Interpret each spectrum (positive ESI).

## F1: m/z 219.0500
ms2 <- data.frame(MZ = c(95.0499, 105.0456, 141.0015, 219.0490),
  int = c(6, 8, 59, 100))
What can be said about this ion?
Likely Diphenylsulfone, O=S(=O)(c1ccccc1)c1ccccc1 or a close isomer (C12H10O2S, [M+H]+). Likely class: Benzene and substituted derivatives. (p = 0.87). RT = 4889 s.
Peak assignments: 95.0499: C6H7O+; 141.0015: C6H5O2S+; 219.0490: C12H11O2S+ precursor
Possible structures for C12H10O2S [M+H]+ (probability): 0.46 Diphenylsulfone, O=S(=O)(c1ccccc1)c1ccccc1; 0.54 none of these

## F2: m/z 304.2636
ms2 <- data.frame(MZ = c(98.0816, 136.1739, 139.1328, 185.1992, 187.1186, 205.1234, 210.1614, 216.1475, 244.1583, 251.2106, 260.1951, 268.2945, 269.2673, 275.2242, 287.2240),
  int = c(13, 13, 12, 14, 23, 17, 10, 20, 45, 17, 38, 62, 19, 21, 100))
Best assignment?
The ion is C18H35NNaO+. Another ion of the same compound would help confirm this. Much of the strong signal is not assigned to this ion. RT = 4927 s

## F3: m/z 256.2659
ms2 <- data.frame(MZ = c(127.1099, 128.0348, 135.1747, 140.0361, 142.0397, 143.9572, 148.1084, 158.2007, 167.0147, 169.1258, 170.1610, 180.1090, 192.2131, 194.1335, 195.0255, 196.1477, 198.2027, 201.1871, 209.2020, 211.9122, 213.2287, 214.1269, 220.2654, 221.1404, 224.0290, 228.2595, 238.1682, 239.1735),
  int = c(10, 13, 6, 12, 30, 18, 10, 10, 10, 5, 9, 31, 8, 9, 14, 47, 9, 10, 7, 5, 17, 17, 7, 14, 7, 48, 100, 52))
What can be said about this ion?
Best ion formula, uncertain: C16H34NO+. Much of the strong signal is not assigned to this ion. RT = 4925 s

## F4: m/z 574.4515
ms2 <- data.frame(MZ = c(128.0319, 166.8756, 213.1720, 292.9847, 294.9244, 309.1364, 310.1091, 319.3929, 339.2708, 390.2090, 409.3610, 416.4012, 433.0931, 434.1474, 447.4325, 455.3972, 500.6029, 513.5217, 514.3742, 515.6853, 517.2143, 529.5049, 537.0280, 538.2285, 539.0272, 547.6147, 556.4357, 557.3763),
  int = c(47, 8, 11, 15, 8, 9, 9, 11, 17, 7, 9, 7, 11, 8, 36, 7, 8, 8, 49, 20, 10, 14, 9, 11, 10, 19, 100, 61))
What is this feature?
Best ion formula, uncertain: C35H60NO5+. RT = 4910 s

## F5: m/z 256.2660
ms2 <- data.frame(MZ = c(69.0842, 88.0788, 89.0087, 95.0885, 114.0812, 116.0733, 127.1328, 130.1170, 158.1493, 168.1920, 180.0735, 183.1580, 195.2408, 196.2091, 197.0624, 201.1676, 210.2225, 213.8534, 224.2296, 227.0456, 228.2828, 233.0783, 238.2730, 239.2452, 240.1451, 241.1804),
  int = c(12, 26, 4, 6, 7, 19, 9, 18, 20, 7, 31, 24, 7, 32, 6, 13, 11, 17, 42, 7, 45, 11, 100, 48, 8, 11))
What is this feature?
Best ion formula, uncertain: C16H34NO+. This scan alone may not settle the call. RT = 4859 s

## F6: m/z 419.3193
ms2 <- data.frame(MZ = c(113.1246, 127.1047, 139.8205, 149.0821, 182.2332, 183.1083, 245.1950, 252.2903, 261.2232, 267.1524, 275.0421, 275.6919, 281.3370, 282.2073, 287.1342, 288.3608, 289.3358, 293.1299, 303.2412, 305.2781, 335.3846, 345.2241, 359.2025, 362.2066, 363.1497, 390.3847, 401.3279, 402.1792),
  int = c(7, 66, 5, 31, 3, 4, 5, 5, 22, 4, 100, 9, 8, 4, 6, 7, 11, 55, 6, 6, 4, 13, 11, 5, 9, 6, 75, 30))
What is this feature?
Best ion formula, uncertain: C26H43O4+. Much of the strong signal is not assigned to this ion. RT = 4851 s

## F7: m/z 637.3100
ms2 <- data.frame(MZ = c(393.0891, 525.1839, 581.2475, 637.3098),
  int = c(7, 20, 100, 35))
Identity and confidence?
Mass differences fit C4H8 to 581.2475. Tentative formulas, best first: C33H49O10S+, score 0.16. RT = 4965 s

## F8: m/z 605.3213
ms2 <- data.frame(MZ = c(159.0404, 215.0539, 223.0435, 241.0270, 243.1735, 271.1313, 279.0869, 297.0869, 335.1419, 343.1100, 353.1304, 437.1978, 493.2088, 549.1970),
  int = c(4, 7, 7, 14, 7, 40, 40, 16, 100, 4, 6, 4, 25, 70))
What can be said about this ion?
Best ion formula, uncertain: C34H45N4O4S+. (p = 0.58). RT = 4973 s.
Peak assignments: 159.0404: C5H7N2O4+; 215.0539: C13H11OS+; 279.0869: C18H15OS+; 335.1419: C20H19N2O3+; 343.1100: C21H15N2O3+; 493.2088: C27H31N3O4S+•

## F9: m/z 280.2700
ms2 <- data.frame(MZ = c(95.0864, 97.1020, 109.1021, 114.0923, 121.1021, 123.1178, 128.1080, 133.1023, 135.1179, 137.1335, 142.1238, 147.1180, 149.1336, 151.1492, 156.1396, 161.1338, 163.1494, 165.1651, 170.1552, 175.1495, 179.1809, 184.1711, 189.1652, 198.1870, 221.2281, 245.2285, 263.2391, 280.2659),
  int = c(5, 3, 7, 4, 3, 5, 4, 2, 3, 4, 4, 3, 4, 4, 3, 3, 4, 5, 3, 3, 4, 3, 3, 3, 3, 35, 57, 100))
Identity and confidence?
Unassigned. RT = 4846 s

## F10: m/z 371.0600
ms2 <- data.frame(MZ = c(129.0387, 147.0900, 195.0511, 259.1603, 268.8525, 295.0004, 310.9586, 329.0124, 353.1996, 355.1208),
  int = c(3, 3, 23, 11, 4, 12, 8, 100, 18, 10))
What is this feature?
Mass differences fit C3H6 to 329.0124. Tentative formulas, best first: C10H15N2O13+, score 0.08. RT = 4934 s

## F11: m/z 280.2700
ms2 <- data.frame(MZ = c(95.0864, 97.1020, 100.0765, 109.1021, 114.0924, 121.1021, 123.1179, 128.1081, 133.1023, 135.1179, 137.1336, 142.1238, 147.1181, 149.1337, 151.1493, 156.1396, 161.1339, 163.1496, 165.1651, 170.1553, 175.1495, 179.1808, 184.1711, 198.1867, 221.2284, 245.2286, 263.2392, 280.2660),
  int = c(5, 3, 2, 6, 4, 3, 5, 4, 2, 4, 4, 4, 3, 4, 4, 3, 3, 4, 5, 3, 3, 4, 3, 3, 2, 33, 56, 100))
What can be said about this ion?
Not annotated. RT = 4913 s

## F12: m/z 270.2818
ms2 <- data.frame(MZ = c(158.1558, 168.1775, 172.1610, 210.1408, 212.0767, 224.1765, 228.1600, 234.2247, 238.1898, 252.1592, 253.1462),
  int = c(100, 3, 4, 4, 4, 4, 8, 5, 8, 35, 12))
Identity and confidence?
Best ion formula, uncertain: C17H36NO+. (p = 0.83). RT = 4857 s.
Peak assignments: 158.1558: C9H20NO+

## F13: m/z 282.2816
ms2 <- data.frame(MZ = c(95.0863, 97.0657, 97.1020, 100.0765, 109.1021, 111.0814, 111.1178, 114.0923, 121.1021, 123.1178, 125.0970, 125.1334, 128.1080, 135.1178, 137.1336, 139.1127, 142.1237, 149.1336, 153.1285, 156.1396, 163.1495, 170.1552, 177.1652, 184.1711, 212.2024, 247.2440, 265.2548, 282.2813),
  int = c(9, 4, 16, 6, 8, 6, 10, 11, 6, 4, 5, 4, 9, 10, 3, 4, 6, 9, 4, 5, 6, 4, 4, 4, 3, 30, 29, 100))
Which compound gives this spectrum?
Tentatively the lipid FA 18:1 amide (C18H35NO, [M+H]+). (p = 0.50). RT = 4797 s.
Peak assignments: 95.0863: C7H11+; 97.0657: C6H9O+; 97.1020: C7H13+; 100.0765: C5H10NO+; 109.1021: C8H13+; 111.0814: C7H11O+; 111.1178: C8H15+; 114.0923: C6H12NO+; 121.1021: C9H13+; 123.1178: C9H15+; 125.0970: C8H13O+; 125.1334: C9H17+; 128.1080: C7H14NO+; 135.1178: C10H15+; 137.1336: C10H17+; 139.1127: C9H15O+; 142.1237: C8H16NO+; 149.1336: C11H17+; 153.1285: C10H17O+; 156.1396: C9H18NO+; 170.1552: C10H20NO+; 184.1711: C11H22NO+; 212.2024: C13H26NO+; 247.2440: C18H31+; 265.2548: C18H33O+; 282.2813: C18H36NO+ precursor

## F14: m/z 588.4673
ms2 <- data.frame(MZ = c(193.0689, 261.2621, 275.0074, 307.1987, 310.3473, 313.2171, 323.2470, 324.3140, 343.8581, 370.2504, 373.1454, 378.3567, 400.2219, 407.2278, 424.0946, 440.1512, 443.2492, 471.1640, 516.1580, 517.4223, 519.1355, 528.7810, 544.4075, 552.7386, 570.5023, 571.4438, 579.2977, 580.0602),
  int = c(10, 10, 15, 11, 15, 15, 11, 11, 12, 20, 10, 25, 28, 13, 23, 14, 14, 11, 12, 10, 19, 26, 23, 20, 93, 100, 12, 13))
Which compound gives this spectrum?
Best ion formula, uncertain: C36H62NO5+. RT = 4874 s

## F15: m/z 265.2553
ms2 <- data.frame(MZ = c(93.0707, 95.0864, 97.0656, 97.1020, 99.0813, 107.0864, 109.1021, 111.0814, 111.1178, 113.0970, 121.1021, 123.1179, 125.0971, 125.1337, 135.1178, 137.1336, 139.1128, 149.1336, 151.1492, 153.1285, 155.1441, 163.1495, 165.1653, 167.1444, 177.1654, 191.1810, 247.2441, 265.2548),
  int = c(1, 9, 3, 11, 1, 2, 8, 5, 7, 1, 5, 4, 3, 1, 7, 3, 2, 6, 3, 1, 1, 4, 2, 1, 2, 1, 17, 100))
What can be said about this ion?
The ion is C18H33O+. Likely class: Fatty Acyls. (p = 1.00). RT = 4899 s.
Peak assignments: 93.0707: C7H9+; 95.0864: C7H11+; 97.0656: C6H9O+; 97.1020: C7H13+; 99.0813: C6H11O+; 107.0864: C8H11+; 109.1021: C8H13+; 111.0814: C7H11O+; 111.1178: C8H15+; 113.0970: C7H13O+; 121.1021: C9H13+; 123.1179: C9H15+; 125.0971: C8H13O+; 125.1337: C9H17+; 135.1178: C10H15+; 137.1336: C10H17+; 139.1128: C9H15O+; 149.1336: C11H17+; 151.1492: C11H19+; 153.1285: C10H17O+; 155.1441: C10H19O+; 163.1495: C12H19+; 165.1653: C12H21+; 167.1444: C11H19O+; 177.1654: C13H21+; 191.1810: C14H23+; 247.2441: C18H31+; 265.2548: C18H33O+ precursor

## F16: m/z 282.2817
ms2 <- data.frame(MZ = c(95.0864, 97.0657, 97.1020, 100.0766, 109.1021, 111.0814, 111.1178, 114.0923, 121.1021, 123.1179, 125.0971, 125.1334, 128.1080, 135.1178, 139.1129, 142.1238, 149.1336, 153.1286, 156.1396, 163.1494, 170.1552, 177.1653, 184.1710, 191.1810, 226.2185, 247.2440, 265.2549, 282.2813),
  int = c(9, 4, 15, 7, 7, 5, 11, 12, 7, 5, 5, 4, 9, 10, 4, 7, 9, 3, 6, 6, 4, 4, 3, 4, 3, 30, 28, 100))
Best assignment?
Tentatively the lipid FA 18:1 amide (C18H35NO, [M+H]+). (p = 0.53). RT = 4931 s.
Peak assignments: 95.0864: C7H11+; 97.0657: C6H9O+; 97.1020: C7H13+; 100.0766: C5H10NO+; 109.1021: C8H13+; 111.0814: C7H11O+; 111.1178: C8H15+; 114.0923: C6H12NO+; 121.1021: C9H13+; 123.1179: C9H15+; 125.0971: C8H13O+; 125.1334: C9H17+; 128.1080: C7H14NO+; 135.1178: C10H15+; 139.1129: C9H15O+; 142.1238: C8H16NO+; 149.1336: C11H17+; 153.1286: C10H17O+; 156.1396: C9H18NO+; 170.1552: C10H20NO+; 184.1710: C11H22NO+; 226.2185: C14H28NO+; 247.2440: C18H31+; 265.2549: C18H33O+; 282.2813: C18H36NO+ precursor

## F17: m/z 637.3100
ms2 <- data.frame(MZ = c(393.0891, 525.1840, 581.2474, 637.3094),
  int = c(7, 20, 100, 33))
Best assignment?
Mass differences fit C4H8 to 581.2474. Tentative formulas, best first: C33H49O10S+, score 0.17. RT = 4898 s

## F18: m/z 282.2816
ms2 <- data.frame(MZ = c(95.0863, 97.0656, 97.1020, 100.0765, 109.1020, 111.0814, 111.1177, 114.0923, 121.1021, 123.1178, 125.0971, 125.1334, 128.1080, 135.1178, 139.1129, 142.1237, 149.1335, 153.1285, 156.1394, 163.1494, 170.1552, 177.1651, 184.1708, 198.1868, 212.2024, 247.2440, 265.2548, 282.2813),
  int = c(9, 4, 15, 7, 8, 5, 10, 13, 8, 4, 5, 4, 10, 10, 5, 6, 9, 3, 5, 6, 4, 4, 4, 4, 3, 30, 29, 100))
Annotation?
Tentatively the lipid FA 18:1 amide (C18H35NO, [M+H]+). (p = 0.53). RT = 4864 s.
Peak assignments: 95.0863: C7H11+; 97.0656: C6H9O+; 97.1020: C7H13+; 100.0765: C5H10NO+; 109.1020: C8H13+; 111.0814: C7H11O+; 111.1177: C8H15+; 114.0923: C6H12NO+; 121.1021: C9H13+; 123.1178: C9H15+; 125.0971: C8H13O+; 125.1334: C9H17+; 128.1080: C7H14NO+; 135.1178: C10H15+; 139.1129: C9H15O+; 142.1237: C8H16NO+; 149.1335: C11H17+; 153.1285: C10H17O+; 156.1394: C9H18NO+; 170.1552: C10H20NO+; 184.1708: C11H22NO+; 198.1868: C12H24NO+; 212.2024: C13H26NO+; 247.2440: C18H31+; 265.2548: C18H33O+; 282.2813: C18H36NO+ precursor

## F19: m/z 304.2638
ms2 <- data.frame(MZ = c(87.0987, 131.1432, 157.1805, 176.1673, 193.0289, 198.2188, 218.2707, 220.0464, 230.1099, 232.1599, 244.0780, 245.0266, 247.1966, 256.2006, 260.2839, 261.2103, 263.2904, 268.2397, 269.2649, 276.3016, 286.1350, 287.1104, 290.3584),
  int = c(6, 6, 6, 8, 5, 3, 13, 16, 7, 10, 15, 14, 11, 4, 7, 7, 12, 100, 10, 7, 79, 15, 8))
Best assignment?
The ion is C18H35NNaO+. Another ion of the same compound would help confirm this. RT = 4860 s

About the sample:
Species: Mus musculus
Mass spectrometer: LTQ Orbitrap Velos
Preparation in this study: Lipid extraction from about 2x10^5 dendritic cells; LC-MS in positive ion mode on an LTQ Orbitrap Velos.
Sample: treatment: mock inoculum; material: dendritic cells; method: lipidomics, positive mode, LTQ Orbitrap Velos; time: 12 h
Project: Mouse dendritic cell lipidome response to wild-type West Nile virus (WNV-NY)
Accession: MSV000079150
